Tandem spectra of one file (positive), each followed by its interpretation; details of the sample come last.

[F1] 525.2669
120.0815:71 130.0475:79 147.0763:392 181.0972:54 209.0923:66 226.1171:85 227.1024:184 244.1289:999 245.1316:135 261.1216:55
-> Ion formula probably C23H37N6O8+. Elutes at 553 s.
Peak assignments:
- 244.1289: C10H18N3O4+
- 209.0923: C10H13N2O3+
- 181.0972: C9H13N2O2+
- 147.0763: C5H11N2O3+
- 120.0815: C8H10N+

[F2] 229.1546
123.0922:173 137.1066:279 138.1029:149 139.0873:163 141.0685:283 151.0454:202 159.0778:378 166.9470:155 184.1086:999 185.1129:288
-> Candidate ion formulas, none certain: C11H21N2O3+ (51% of fragment height). Elutes at 364 s.

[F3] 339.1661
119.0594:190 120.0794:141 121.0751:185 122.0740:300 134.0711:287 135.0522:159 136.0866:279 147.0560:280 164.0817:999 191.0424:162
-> Candidate ion formulas, none certain: C15H23N4O5+ (89% of fragment height). Mass differences fit C8H13NO5 to 136.0866. Elutes at 409 s.

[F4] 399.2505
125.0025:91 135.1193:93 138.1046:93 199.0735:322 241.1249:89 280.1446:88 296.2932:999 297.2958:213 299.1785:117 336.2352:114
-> Ion formula probably C18H40O7P+. A better scan would help confirm this. Elutes at 684 s.

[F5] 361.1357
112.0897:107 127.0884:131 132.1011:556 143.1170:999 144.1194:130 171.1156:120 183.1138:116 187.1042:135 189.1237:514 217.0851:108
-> Small ions: 127.0884 C6H11N2O+. Elutes at 269 s.

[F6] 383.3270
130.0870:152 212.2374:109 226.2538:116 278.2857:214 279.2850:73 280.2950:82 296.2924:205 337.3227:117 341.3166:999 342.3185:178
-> Ion formula probably C22H43N2O3+. Elutes at 646 s.
Possible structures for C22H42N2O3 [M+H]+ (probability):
- 17% CCCCC=CCCCCCCCCNCCCCC(NC(C)=O)C(=O)O (in silico)
- 83% none of these
Peak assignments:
- 341.3166: C20H41N2O2+ loss of C2H2O
- 337.3227: C21H41N2O+ loss of CH2O2
- 296.2924: C19H38NO+ loss of C3H5NO2
- 278.2857: C19H36N+
- 226.2538: C15H32N+
- 212.2374: C14H30N+
- 130.0870: C6H12NO2+

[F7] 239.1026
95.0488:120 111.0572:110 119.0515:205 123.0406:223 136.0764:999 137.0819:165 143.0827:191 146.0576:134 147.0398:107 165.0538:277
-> Likely Gly-Tyr, NCC(=O)NC(Cc1ccc(O)cc1)C(=O)O or a close isomer (C11H14N2O4, [M+H]+). Likely class: Carboxylic acids and derivatives. Elutes at 241 s.
Possible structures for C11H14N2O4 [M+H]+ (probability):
- 37% Gly-Tyr, NCC(=O)NC(Cc1ccc(O)cc1)C(=O)O
- 5% 3-(4-hydroxyphenyl)-2-(methylcarbamoylamino)propanoic acid, CNC(=O)NC(Cc1ccc(O)cc1)C(=O)O
- 58% none of these
Peak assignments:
- 165.0538: C9H9O3+ loss of C2H6N2O
- 147.0398: C4H7N2O4+ loss of C7H8
- 143.0827: C6H11N2O2+ loss of C5H4O2
- 136.0764: C8H10NO+
- 123.0406: C2H7N2O4+
- 111.0572: C5H7N2O+
- 95.0488: C6H7O+

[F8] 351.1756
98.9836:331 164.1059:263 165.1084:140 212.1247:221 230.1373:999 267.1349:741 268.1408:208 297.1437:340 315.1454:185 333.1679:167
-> Mass differences fit 3 H2O to 297.1437. Elutes at 268 s.

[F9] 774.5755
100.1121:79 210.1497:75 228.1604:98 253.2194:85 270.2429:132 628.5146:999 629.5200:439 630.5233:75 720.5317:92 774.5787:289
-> Tentatively Rhizoleucinoside, CCCCCCCC(CC(=O)NC(CO)CC(C)C)OC(=O)CC(CCCCCCC)OC(=O)CC(CCCCCCC)OC1OC(C)C(O)C(O)C1O or a related isomer (C42H79NO11, [M+H]+). Likely class: Fatty Acyls. Elutes at 647 s.
Possible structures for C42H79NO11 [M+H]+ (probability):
- 56% Rhizoleucinoside, CCCCCCCC(CC(=O)NC(CO)CC(C)C)OC(=O)CC(CCCCCCC)OC(=O)CC(CCCCCCC)OC1OC(C)C(O)C(O)C1O
- 44% none of these
Peak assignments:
- 774.5787: C42H80NO11+ precursor
- 720.5317: C38H74NO11+ loss of C4H6
- 628.5146: C36H70NO7+
- 270.2429: C16H32NO2+
- 228.1604: C12H22NO3+
- 210.1497: C12H20NO2+
- 100.1121: C6H14N+

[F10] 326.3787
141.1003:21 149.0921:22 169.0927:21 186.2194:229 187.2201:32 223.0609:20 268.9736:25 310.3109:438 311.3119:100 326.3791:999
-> Ion formula probably C22H48N+. Elutes at 634 s.

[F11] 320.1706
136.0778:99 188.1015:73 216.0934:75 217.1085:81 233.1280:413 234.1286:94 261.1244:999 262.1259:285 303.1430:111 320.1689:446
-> Tentatively N=C(N)NCCCC1NC(=O)C(Cc2ccc(O)cc2)NC1=O or a related isomer (C15H21N5O3, [M+H]+). A better scan would help confirm this. Elutes at 287 s.
Possible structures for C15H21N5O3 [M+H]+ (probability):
- 57% N=C(N)NCCCC1NC(=O)C(Cc2ccc(O)cc2)NC1=O
- 43% none of these
Peak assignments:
- 320.1689: C15H22N5O3+ precursor
- 303.1430: C15H19N4O3+ loss of NH3
- 261.1244: C14H17N2O3+ loss of CH5N3
- 233.1280: C13H17N2O2+ loss of C2H5N3O
- 217.1085: C11H13N4O+
- 188.1015: C7H14N3O3+

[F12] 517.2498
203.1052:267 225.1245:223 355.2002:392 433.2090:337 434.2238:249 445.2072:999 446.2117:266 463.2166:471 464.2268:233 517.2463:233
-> Mass differences fit 3 H2O to 463.2166, C6H10O5 to 355.2002. Elutes at 283 s.

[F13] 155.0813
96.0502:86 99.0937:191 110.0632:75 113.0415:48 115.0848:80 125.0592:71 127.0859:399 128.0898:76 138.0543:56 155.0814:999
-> Mass differences fit NH3 to 138.0543, CO to 127.0859. Small ions: 115.0848 C5H11N2O+. Elutes at 314 s.

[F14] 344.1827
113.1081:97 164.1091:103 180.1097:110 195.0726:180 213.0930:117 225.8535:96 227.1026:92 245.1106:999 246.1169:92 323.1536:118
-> Small ions: 113.1081 C6H13N2+. Elutes at 455 s.

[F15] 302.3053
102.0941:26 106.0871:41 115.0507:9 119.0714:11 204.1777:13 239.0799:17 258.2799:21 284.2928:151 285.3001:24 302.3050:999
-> Ion C18H40NO2+, likely [M+H]+ of C18H39NO2; structure open. Elutes at 605 s.
Peak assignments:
- 302.3050: C18H40NO2+ precursor
- 284.2928: C18H38NO+ loss of H2O
- 258.2799: C16H36NO+ loss of C2H4O
- 106.0871: C4H12NO2+

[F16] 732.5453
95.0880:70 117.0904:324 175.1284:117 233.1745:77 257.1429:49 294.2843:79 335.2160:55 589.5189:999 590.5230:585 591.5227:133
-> Ion formula probably C40H77NO8P+. Elutes at 664 s.

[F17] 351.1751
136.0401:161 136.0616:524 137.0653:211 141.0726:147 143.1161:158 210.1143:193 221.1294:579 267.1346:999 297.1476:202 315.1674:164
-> Not annotated. Elutes at 371 s.

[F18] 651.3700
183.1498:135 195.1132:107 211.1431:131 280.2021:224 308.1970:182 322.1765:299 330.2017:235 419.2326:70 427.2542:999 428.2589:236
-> Candidate ion formulas, none certain: C30H55N2O13+ (100% of fragment height). Elutes at 592 s.

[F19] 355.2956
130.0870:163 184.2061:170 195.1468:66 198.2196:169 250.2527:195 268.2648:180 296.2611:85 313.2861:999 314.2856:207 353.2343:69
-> Candidate ion formulas, none certain: C20H39N2O3+ (55% of fragment height). Top candidate: [M+H]+ of C20H38N2O3. Under C20H39N2O3+: peaks explained: 313.2861 C18H37N2O2+, 296.2611 C18H34NO2+, 268.2648 C17H34NO+, 250.2527 C17H32N+, 198.2196 C13H28N+, 184.2061 C12H26N+, 130.0870 C6H12NO2+. Mass differences fit C2H2O to 313.2861. Elutes at 625 s.

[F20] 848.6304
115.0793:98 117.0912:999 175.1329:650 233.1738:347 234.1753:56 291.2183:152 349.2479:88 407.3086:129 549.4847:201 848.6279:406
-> Likely CC(O)COC(C)COC(C)COC(C)COC(C)COC(C)COC(C)COC(C)COC(C)COC(C)COC(C)COC(C)COC(C)COC(C)CO (C42H86O15, [M+NH4]+). Likely class: Organooxygen compounds. Elutes at 684 s.
Possible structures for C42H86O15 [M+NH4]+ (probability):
- 72% CC(O)COC(C)COC(C)COC(C)COC(C)COC(C)COC(C)COC(C)COC(C)COC(C)COC(C)COC(C)COC(C)COC(C)CO
- 28% none of these
Peak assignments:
- 848.6279: C42H90NO15+ precursor
- 291.2183: C15H31O5+
- 233.1738: C12H25O4+
- 175.1329: C9H19O3+
- 117.0912: C6H13O2+

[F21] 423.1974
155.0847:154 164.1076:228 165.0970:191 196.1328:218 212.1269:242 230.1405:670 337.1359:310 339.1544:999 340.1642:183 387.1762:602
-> Ion formula probably C17H31N2O10+. Elutes at 321 s.
Peak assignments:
- 387.1762: C17H27N2O8+ loss of 2 H2O
- 339.1544: C16H23N2O6+ loss of CH8O4
- 230.1405: C11H20NO4+
- 212.1269: C11H18NO3+
- 196.1328: C11H18NO2+
- 164.1076: C10H14NO+
- 155.0847: C12H11+

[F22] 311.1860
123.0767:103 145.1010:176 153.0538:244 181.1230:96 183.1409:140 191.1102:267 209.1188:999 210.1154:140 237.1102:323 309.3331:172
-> Ion formula probably C17H27O5+. Elutes at 648 s.
Peak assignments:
- 237.1102: C13H17O4+ loss of C4H10O
- 209.1188: C12H17O3+
- 181.1230: C11H17O2+
- 153.0538: C8H9O3+
- 145.1010: C11H13+

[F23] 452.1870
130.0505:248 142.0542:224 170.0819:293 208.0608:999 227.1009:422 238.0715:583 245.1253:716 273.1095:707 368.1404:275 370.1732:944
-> No confident match or formula. Elutes at 266 s.

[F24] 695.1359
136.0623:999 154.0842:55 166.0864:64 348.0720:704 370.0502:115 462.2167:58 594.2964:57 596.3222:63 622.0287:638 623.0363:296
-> Ion formula probably C20H29N10O14P2+. Elutes at 346 s.
Peak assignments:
- 623.0363: C15H17N10O14P2+ loss of C5H12

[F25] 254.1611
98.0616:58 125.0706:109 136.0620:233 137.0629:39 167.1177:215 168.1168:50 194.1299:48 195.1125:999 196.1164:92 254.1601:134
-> Tentatively Verpacamide A, NC(N)=NCCCC1NC(=O)C2CCCN2C1=O or a related isomer (C11H19N5O2, [M+H]+). Likely class: Carboxylic acids and derivatives. Elutes at 339 s.
Possible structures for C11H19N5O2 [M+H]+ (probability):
- 39% Verpacamide A, NC(N)=NCCCC1NC(=O)C2CCCN2C1=O
- 61% none of these
Peak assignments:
- 254.1601: C11H20N5O2+ precursor
- 195.1125: C10H15N2O2+ loss of CH5N3
- 194.1299: C10H16N3O+ loss of CH4N2O
- 167.1177: C9H15N2O+ loss of C2H5N3O
- 136.0620: C5H6N5+
- 125.0706: C6H9N2O+
- 98.0616: C5H8NO+

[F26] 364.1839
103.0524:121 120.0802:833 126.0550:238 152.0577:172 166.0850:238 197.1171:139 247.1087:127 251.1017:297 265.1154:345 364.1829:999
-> No annotation. Elutes at 577 s.

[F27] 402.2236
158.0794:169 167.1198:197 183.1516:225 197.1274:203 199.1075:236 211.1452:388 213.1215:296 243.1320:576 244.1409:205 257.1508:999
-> Small ions: 167.1198 C9H15N2O+. Elutes at 662 s.

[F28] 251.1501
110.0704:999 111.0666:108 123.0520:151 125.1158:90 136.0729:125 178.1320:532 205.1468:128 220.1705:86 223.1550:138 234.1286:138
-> Ion C12H19N4O2+, likely [M+H]+ of C12H18N4O2; structure open. Elutes at 430 s.
Peak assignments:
- 223.1550: C11H19N4O+ loss of CO
- 205.1468: C11H17N4+ loss of CH2O2
- 178.1320: C10H16N3+ loss of C2H3NO2
- 111.0666: C4H7N4+
- 110.0704: C5H8N3+

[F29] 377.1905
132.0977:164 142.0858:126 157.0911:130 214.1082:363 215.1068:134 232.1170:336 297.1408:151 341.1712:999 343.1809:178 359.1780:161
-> Candidate ion formulas, none certain: C20H29N2O3S+ (89% of fragment height). Mass differences fit H2O to 359.1780, 2 H2O to 341.1712. Elutes at 255 s.

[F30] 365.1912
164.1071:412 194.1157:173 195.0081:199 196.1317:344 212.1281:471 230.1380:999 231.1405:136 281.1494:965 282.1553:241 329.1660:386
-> Unassigned. Elutes at 264 s.

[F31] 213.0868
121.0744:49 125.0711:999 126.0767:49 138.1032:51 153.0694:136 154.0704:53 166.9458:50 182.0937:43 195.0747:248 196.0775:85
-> Candidate ion formulas, none certain: C9H13N2O4+ (37% of fragment height). Top candidate: [M+H]+ of C9H12N2O4. Under C9H13N2O4+: fragment formulas: 195.0747 C9H11N2O3+, 125.0711 C6H9N2O+, 121.0744 C7H9N2+. Mass differences fit H2O to 195.0747. Elutes at 445 s.

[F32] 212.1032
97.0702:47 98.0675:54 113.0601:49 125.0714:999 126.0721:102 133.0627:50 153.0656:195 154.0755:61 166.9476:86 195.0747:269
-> Ion C9H14N3O3+, likely [M+H]+ of C9H13N3O3; structure open. Likely class: Carboxylic acids and derivatives. Elutes at 248 s.
Possible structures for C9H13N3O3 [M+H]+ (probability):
- 6% NC(=O)CC1NC(=O)C2CCCN2C1=O (in silico)
- 4% 2-amino-3-(4,6-dimethyl-2-oxopyrimidin-1-yl)propanoic acid, Cc1cc(C)n(CC(N)C(=O)O)c(=O)n1
- 90% none of these
Peak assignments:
- 195.0747: C9H11N2O3+ loss of NH3
- 153.0656: C7H9N2O2+ loss of C2H5NO
- 125.0714: C6H9N2O+ loss of C3H5NO2
- 113.0601: C6H9O2+ loss of C3H5N3O

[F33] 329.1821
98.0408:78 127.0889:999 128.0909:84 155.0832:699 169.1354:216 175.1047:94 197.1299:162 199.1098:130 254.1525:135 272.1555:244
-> Ion formula probably C14H25N4O5+. Elutes at 363 s.
Peak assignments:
- 254.1525: C12H20N3O3+ loss of C2H5NO2
- 197.1299: C10H17N2O2+
- 169.1354: C9H17N2O+
- 155.0832: C7H11N2O2+

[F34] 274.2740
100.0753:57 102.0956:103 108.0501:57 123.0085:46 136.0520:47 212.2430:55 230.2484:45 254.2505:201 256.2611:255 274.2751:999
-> Ion formula probably C16H36NO2+. Elutes at 596 s.

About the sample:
Study organism: Colostethus panamansis
Mass spectrometer: maXis
Study design: Bacterial isolates cultured from the skin of Panamanian rocket frogs were extracted and profiled by LC-MS/MS to map metabolites onto a 3D frog model. Isolates come from dorsal and ventral body regions of four frogs. Controls include an R2A medium blank and pure compounds.
Medium: R2A broth
Extract: ethyl acetate
Setting: dorsal skin
Study: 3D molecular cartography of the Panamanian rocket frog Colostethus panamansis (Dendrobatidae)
